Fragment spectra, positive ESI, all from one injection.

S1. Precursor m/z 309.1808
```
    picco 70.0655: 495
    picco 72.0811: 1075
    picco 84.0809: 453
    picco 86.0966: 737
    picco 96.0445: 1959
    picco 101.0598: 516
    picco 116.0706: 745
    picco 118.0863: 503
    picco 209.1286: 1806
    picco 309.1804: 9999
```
C16H25N2O4+; most likely C16H24N2O4 as [M+H]+. No structure assigned. This scan alone may not settle the call. Confidence 0.79. Retention time: 123 s.
Candidates for C16H24N2O4 [M+H]+, with the chance of each: CC(=O)NC(C(=O)NC(CO)Cc1ccc(O)cc1)C(C)C (in silico) 15% | not listed 85%
Peaks: 70.0655 C4H8N+ | 72.0811 C4H10N+ | 84.0809 C5H10N+ | 86.0966 C5H12N+ | 96.0445 C5H6NO+ | 101.0598 C5H9O2+ | 116.0706 C5H10NO2+ (loss of C11H15NO2) | 118.0863 C5H12NO2+ (loss of C11H13NO2) | 209.1286 C11H17N2O2+ (loss of C5H8O2) | 309.1804 C16H25N2O4+ precursor

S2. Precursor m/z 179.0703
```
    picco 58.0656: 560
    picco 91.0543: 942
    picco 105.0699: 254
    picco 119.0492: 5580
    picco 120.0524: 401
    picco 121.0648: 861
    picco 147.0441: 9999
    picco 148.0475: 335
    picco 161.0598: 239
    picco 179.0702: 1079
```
[M+H]+ of C10H10O3; best candidate, uncertain: Methyl 4-hydroxycinnamate, COC(=O)C=Cc1ccc(O)cc1. Confidence 0.65. Retention time: 104 s.
Candidates for C10H10O3 [M+H]+, with the chance of each: Methyl 4-hydroxycinnamate, COC(=O)C=Cc1ccc(O)cc1 65% | methyl (2E)-3-(3-hydroxyphenyl)acrylate, COC(=O)C=Cc1cccc(O)c1 4% | not listed 31%
Peaks: 91.0543 C7H7+ (loss of C3H4O3) | 119.0492 C8H7O+ (loss of C2H4O2) | 121.0648 C8H9O+ (loss of C2H2O2) | 147.0441 C9H7O2+ (loss of CH4O) | 179.0702 C10H11O3+ precursor

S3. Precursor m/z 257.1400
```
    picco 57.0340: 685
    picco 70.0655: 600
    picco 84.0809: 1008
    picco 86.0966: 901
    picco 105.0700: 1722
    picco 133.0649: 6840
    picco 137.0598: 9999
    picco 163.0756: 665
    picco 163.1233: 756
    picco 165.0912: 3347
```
Small ions: 105.0700 C8H9+, 86.0966 C5H12N+, 84.0809 C5H10N+, 70.0655 C4H8N+, 57.0340 C3H5O+. Retention time: 109 s.

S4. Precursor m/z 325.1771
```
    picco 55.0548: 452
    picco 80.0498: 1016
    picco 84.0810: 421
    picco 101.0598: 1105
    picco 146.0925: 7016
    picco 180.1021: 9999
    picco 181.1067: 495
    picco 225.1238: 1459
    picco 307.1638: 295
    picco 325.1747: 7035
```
Best ion formula, uncertain: C16H25N2O5+. This scan alone may not settle the call. Confidence 0.84. Retention time: 127 s.
Peaks: 55.0548 C4H7+ | 80.0498 C5H6N+ | 84.0810 C5H10N+ | 101.0598 C5H9O2+ | 180.1021 C10H14NO2+ (loss of C6H11NO3) | 225.1238 C11H17N2O3+ (loss of C5H8O2) | 325.1747 C16H25N2O5+ precursor

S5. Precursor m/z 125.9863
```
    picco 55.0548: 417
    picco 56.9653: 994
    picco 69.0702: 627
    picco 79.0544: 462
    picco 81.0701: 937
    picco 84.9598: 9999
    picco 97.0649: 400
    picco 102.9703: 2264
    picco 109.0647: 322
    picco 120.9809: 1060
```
Likely calcium adduct ion: CaC3H4NO2+. Confidence 0.65. Retention time: 94 s.

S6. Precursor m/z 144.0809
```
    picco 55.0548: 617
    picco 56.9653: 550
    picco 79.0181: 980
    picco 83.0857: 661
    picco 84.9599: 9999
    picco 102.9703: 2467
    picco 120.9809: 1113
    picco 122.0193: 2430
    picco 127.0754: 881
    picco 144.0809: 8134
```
Best ion formula, uncertain: C10H10N+. Much of the strong signal is not assigned to this ion. Retention time: 84 s.

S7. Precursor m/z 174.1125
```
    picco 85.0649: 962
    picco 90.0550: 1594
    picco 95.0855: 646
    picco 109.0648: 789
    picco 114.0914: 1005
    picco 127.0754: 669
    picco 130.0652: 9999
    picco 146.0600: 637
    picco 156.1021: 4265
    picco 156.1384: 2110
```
C8H16NO3+; most likely C8H15NO3 as [M+H]+. No structure assigned. Much of the strong signal is not assigned to this ion. Retention time: 86 s.

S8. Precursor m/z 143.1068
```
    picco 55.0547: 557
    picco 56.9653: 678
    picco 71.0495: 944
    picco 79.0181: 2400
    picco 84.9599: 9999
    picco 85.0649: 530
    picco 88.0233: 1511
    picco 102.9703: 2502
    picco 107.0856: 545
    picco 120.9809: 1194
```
The ion is C8H15O2+. Much of the strong signal is not assigned to this ion. Retention time: 69 s.

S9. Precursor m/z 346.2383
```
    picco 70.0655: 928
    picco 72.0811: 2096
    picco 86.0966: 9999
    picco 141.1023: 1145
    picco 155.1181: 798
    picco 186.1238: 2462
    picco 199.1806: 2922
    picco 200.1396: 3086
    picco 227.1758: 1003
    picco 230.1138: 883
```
Best ion formula, uncertain: C21H32NO3+. Confidence 0.77. Retention time: 99 s.
Peaks: 70.0655 C4H8N+ | 72.0811 C4H10N+ | 86.0966 C5H12N+

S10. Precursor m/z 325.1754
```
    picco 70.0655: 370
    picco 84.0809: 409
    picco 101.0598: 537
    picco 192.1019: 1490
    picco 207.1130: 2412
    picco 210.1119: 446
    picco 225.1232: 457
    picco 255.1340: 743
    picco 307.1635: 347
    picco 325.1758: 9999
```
Best ion formula, uncertain: C16H25N2O5+. This scan alone may not settle the call. Confidence 0.73. Retention time: 105 s.
Peaks: 70.0655 C4H8N+ | 84.0809 C5H10N+ | 101.0598 C5H9O2+ | 192.1019 C11H14NO2+ (loss of C5H11NO3) | 207.1130 C11H15N2O2+ (loss of C5H10O3) | 210.1119 C11H16NO3+ (loss of C5H9NO2) | 225.1232 C11H17N2O3+ (loss of C5H8O2) | 255.1340 C12H19N2O4+ (loss of C4H6O) | 307.1635 C16H23N2O4+ (loss of H2O) | 325.1758 C16H25N2O5+ precursor

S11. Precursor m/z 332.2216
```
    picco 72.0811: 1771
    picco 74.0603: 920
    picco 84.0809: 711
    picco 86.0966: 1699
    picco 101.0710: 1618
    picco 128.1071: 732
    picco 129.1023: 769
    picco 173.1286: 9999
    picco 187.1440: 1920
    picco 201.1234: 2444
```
Small ions: 101.0710 C4H9N2O+, 86.0966 C5H12N+, 84.0809 C5H10N+, 74.0603 C3H8NO+, 72.0811 C4H10N+. Possible markers: 86.0966 (leucine or isoleucine immonium). Retention time: 101 s.

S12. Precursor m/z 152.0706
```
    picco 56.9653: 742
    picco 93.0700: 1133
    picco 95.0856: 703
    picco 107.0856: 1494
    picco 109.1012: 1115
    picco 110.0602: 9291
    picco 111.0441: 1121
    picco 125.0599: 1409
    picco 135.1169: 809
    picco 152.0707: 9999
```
C8H10NO2+; most likely C8H9NO2 as [M+H]+. No structure assigned. Confidence 0.82. Retention time: 80 s.
Candidates for C8H9NO2 [M+H]+, with the chance of each: Acetaminophen, CC(=O)Nc1ccc(O)cc1 34% | 3-Acetamidophenol, CC(=O)Nc1cccc(O)c1 13% | N-(6-oxocyclohexa-1,4-dien-1-yl)acetamide, CC(=O)NC1=CCC=CC1=O 3% | not listed 50%
Peaks: 93.0700 C7H9+ (loss of CHNO2) | 110.0602 C6H8NO+ (loss of C2H2O) | 111.0441 C6H7O2+ (loss of C2H3N) | 125.0599 C7H9O2+ (loss of HCN) | 152.0707 C8H10NO2+ precursor

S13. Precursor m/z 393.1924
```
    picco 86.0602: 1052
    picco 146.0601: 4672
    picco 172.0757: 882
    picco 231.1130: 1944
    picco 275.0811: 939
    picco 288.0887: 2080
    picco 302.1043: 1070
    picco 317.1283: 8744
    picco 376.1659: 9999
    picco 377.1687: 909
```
Best ion formula, uncertain: C22H25N4O3+. Confidence 0.74. Retention time: 90 s.
Candidates for C22H21N3O3 [M+NH4]+, with the chance of each: COc1ccc2[nH]c(C=C3C(=O)Nc4ccccc43)c(CCNC(C)=O)c2c1 (in silico) 17% | not listed 83%
Peaks: 86.0602 C4H8NO+ | 146.0601 C9H8NO+ | 172.0757 C11H10NO+ | 231.1130 C13H15N2O2+ (loss of C9H10N2O) | 275.0811 C17H11N2O2+ (loss of C5H14N2O) | 288.0887 C18H12N2O2+• | 302.1043 C19H14N2O2+• | 317.1283 C20H17N2O2+ (loss of C2H8N2O) | 376.1659 C22H22N3O3+ (loss of NH3)

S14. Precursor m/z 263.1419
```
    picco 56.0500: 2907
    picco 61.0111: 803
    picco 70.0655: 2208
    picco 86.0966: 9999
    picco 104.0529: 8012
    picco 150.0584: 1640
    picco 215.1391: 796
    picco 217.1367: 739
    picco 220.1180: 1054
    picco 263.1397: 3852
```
C11H23N2O3S+; most likely C11H22N2O3S as [M+H]+. No structure assigned. Likely class: Carboxylic acids and derivatives. This scan alone may not settle the call. Confidence 0.91. Retention time: 85 s.
Candidates for C11H22N2O3S [M+H]+, with the chance of each: methionylisoleucine, CCC(C)C(NC(=O)C(N)CCSC)C(=O)O 30% | Met-Leu, CSCCC(N)C(=O)NC(CC(C)C)C(=O)O 16% | not listed 54%
Peaks: 56.0500 C3H6N+ | 61.0111 C2H5S+ | 70.0655 C4H8N+ (loss of C7H15NO3S) | 86.0966 C5H12N+ (loss of C6H11NO3S) | 104.0529 C4H10NS+ (loss of C7H13NO3) | 150.0584 C5H12NO2S+ (loss of C6H11NO) | 215.1391 C10H19N2O3+ (loss of CH4S) | 217.1367 C10H21N2OS+ (loss of CH2O2) | 263.1397 C11H23N2O3S+ precursor

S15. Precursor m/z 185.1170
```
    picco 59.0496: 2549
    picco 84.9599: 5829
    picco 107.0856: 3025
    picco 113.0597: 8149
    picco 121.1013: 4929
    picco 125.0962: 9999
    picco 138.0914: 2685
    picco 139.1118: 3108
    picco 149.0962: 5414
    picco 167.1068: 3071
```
C10H17O3+; most likely C10H16O3 as [M+H]+. No structure assigned. Confidence 0.80. Retention time: 83 s.
Peaks: 59.0496 C3H7O+ (loss of C7H10O2) | 107.0856 C8H11+ (loss of C2H6O3) | 113.0597 C6H9O2+ (loss of C4H8O) | 125.0962 C8H13O+ (loss of C2H4O2) | 139.1118 C9H15O+ (loss of CH2O2) | 149.0962 C10H13O+ (loss of 2 H2O) | 167.1068 C10H15O2+ (loss of H2O)

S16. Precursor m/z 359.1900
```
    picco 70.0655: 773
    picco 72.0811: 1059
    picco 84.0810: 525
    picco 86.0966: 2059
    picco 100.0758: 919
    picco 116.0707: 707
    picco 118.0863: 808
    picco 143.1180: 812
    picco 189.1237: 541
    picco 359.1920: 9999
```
Small ions: 118.0863 C5H12NO2+, 116.0707 C5H10NO2+, 86.0966 C5H12N+, 84.0810 C5H10N+, 72.0811 C4H10N+, 70.0655 C4H8N+. Possible markers: 86.0966 (leucine or isoleucine immonium), 84.0810 (lysine or pipecolate immonium), 70.0655 (proline immonium). Retention time: 92 s.

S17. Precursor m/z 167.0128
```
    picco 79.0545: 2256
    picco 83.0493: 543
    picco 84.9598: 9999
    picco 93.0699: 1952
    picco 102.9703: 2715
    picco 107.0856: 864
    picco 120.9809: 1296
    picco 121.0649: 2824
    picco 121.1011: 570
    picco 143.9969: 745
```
Likely calcium adduct ion: CaC5H7N2O2+. This scan alone may not settle the call. Confidence 0.87. Retention time: 76 s.

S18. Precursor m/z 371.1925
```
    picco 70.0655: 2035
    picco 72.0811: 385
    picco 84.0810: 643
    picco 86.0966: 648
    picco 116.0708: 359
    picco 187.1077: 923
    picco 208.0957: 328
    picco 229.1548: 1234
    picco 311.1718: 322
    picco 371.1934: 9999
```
Neutral losses: C2H4O2 to 311.1718. Small ions: 116.0708 C5H10NO2+, 86.0966 C5H12N+, 84.0810 C5H10N+, 72.0811 C4H10N+, 70.0655 C4H8N+. Possible markers: 86.0966 (leucine or isoleucine immonium), 84.0810 (lysine or pipecolate immonium), 70.0655 (proline immonium). Tentative formulas, best first: C16H27N4O6+ (score 0.32, explains 96%). Retention time: 91 s.

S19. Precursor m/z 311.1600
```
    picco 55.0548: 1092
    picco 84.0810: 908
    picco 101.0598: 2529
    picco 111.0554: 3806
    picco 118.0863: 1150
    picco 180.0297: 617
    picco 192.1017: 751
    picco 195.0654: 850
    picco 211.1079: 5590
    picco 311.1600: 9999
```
Best ion formula, uncertain: C15H23N2O5+. This scan alone may not settle the call. Confidence 0.64. Retention time: 74 s.
Peaks: 55.0548 C4H7+ | 84.0810 C5H10N+ | 101.0598 C5H9O2+ | 111.0554 C5H7N2O+ | 118.0863 C5H12NO2+ (loss of C10H11NO3) | 180.0297 C8H6NO4+ (loss of C7H17NO) | 192.1017 C11H14NO2+ (loss of C4H9NO3) | 195.0654 C10H11O4+ (loss of C5H12N2O) | 211.1079 C10H15N2O3+ (loss of C5H8O2) | 311.1600 C15H23N2O5+ precursor

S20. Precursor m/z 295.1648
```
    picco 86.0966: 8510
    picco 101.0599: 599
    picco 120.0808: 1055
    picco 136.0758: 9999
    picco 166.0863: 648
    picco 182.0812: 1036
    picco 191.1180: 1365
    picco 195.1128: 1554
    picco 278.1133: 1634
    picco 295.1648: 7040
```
Likely H-Leu-Tyr-OH, CC(C)CC(N)C(=O)NC(Cc1ccc(O)cc1)C(=O)O or a close isomer (C15H22N2O4, [M+H]+). Likely class: Carboxylic acids and derivatives. This scan alone may not settle the call. Confidence 0.90. Retention time: 89 s.
Candidates for C15H22N2O4 [M+H]+, with the chance of each: H-Leu-Tyr-OH, CC(C)CC(N)C(=O)NC(Cc1ccc(O)cc1)C(=O)O 42% | Ile-Tyr, CCC(C)C(N)C(=O)NC(Cc1ccc(O)cc1)C(=O)O 7% | not listed 51%
Peaks: 86.0966 C5H12N+ | 101.0599 C5H9O2+ (loss of C10H14N2O2) | 120.0808 C8H10N+ (loss of C7H13NO4) | 136.0758 C8H10NO+ (loss of C7H13NO3) | 166.0863 C9H12NO2+ (loss of C6H11NO2) | 182.0812 C9H12NO3+ (loss of C6H11NO) | 191.1180 C11H15N2O+ (loss of C4H8O3) | 195.1128 C10H15N2O2+ (loss of C5H8O2) | 295.1648 C15H23N2O4+ precursor

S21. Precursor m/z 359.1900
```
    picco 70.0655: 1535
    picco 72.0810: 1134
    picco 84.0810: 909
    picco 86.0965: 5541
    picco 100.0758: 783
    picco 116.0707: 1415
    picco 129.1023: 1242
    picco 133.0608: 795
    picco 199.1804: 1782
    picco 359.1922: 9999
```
Best ion formula, uncertain: C15H27N4O6+. Confidence 0.72. Retention time: 70 s.
Peaks: 70.0655 C4H8N+ | 72.0810 C4H10N+ | 84.0810 C5H10N+ | 86.0965 C5H12N+ | 100.0758 C5H10NO+ | 116.0707 C5H10NO2+ | 129.1023 C6H13N2O+ | 133.0608 C4H9N2O3+ | 199.1804 C11H23N2O+ (loss of C4H4N2O5) | 359.1922 C15H27N4O6+ precursor

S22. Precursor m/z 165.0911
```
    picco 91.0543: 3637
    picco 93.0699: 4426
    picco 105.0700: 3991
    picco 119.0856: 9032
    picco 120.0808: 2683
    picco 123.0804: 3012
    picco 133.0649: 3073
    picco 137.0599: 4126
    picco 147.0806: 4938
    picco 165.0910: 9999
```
Neutral losses: H2O to 147.0806, C2H4 to 137.0599, CH2O2 to 119.0856, C2H4O2 to 105.0700. Small ions: 120.0808 C8H10N+, 119.0856 C9H11+, 105.0700 C8H9+, 93.0699 C7H9+, 91.0543 C7H7+. Possible markers: 120.0808 (phenylalanine immonium), 91.0543 (benzyl or tropylium). Retention time: 100 s.

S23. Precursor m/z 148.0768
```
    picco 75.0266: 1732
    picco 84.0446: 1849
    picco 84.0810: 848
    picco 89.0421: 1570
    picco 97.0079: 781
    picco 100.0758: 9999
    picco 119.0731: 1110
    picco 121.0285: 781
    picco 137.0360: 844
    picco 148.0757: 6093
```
Best ion formula, uncertain: C9H10NO+. This scan alone may not settle the call. Retention time: 83 s.

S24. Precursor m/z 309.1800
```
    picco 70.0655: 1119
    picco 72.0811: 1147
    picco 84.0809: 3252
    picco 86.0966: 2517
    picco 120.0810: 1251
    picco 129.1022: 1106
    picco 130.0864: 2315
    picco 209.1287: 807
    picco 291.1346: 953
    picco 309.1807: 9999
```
Best ion formula, uncertain: C16H25N2O4+. This scan alone may not settle the call. Confidence 0.76. Retention time: 88 s.
Peaks: 70.0655 C4H8N+ | 72.0811 C4H10N+ | 84.0809 C5H10N+ | 86.0966 C5H12N+ | 120.0810 C8H10N+ (loss of C8H15NO4) | 129.1022 C6H13N2O+ (loss of C10H12O3) | 130.0864 C6H12NO2+ (loss of C10H13NO2) | 209.1287 C11H17N2O2+ (loss of C5H8O2) | 309.1807 C16H25N2O4+ precursor

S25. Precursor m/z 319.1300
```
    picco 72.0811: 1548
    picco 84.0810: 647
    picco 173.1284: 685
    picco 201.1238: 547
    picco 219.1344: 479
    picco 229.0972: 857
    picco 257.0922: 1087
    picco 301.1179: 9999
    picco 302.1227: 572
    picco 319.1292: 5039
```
Best ion formula, uncertain: C16H19N2O5+. This scan alone may not settle the call. Confidence 0.52. Retention time: 89 s.
Peaks: 72.0811 C4H10N+ | 84.0810 C5H10N+ | 229.0972 C13H13N2O2+ (loss of C3H6O3) | 257.0922 C14H13N2O3+ (loss of C2H6O2) | 301.1179 C16H17N2O4+ (loss of H2O) | 319.1292 C16H19N2O5+ precursor

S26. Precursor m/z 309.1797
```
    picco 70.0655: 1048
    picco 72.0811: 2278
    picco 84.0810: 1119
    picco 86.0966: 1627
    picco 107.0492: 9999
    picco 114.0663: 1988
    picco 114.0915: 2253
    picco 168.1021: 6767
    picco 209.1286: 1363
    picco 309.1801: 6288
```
C16H25N2O4+; most likely C16H24N2O4 as [M+H]+. No structure assigned. Likely class: Carboxylic acids and derivatives. Confidence 0.84. Retention time: 111 s.
Candidates for C16H24N2O4 [M+H]+, with the chance of each: CC(=O)NC(C(=O)NC(CO)Cc1ccc(O)cc1)C(C)C (in silico) 19% | not listed 81%
Peaks: 70.0655 C4H8N+ | 72.0811 C4H10N+ | 84.0810 C5H10N+ | 86.0966 C5H12N+ | 107.0492 C7H7O+ | 114.0915 C6H12NO+ (loss of C10H13NO3) | 168.1021 C9H14NO2+ (loss of C7H11NO2) | 209.1286 C11H17N2O2+ (loss of C5H8O2) | 309.1801 C16H25N2O4+ precursor

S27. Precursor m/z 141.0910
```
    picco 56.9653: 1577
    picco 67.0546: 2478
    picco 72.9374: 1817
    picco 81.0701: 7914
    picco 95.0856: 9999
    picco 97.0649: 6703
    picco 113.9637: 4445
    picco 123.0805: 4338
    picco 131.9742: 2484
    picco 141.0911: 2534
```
C8H13O2+; most likely C8H12O2 as [M+H]+. No structure assigned. Confidence 0.74. Retention time: 80 s.
Peaks: 67.0546 C5H7+ (loss of C3H6O2) | 81.0701 C6H9+ (loss of C2H4O2) | 95.0856 C7H11+ (loss of CH2O2) | 97.0649 C6H9O+ (loss of C2H4O) | 123.0805 C8H11O+ (loss of H2O) | 141.0911 C8H13O2+ precursor

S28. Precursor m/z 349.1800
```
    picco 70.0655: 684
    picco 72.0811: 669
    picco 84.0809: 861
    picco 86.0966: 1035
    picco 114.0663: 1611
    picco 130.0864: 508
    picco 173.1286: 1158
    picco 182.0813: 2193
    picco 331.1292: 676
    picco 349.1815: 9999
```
Small ions: 86.0966 C5H12N+, 84.0809 C5H10N+, 72.0811 C4H10N+, 70.0655 C4H8N+. Possible markers: 86.0966 (leucine or isoleucine immonium), 84.0809 (lysine or pipecolate immonium), 70.0655 (proline immonium). Retention time: 109 s.

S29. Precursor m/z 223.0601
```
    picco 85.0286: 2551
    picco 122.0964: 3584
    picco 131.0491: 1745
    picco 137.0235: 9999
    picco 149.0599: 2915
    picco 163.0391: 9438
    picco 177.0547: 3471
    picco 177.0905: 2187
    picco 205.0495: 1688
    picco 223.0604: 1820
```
Neutral losses: H2O to 205.0495, CH2O2 to 177.0547, C2H4O2 to 163.0391, C2H2O3 to 149.0599. Small ions: 85.0286 C4H5O2+. Retention time: 84 s.

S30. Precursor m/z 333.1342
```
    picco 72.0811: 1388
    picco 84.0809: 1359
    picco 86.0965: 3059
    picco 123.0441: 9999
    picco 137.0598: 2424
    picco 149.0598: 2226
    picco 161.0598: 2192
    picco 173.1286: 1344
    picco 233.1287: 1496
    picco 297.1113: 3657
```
Tentative formulas, best first: C19H17N4O2+ (score 0.51, explains 96%). Top candidate: [M+H]+ of C19H16N4O2. Under C19H17N4O2+: peaks explained: 297.1113 C19H13N4+, 161.0598 C10H9O2+, 149.0598 C9H9O2+, 137.0598 C8H9O2+, 123.0441 C7H7O2+, 84.0809 C5H10N+. Retention time: 124 s.

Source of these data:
Organism: Homo sapiens
Mass spectrometer: Q Exactive
Study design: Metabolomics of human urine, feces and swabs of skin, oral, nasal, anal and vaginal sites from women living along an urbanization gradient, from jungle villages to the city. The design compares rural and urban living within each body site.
Method: C18 positive ESI, Q Exactive
Extract: ethanol-water (9:1)
Material: feces
Clinical group: healthy
Project: Amerindians UrbanizationGradient
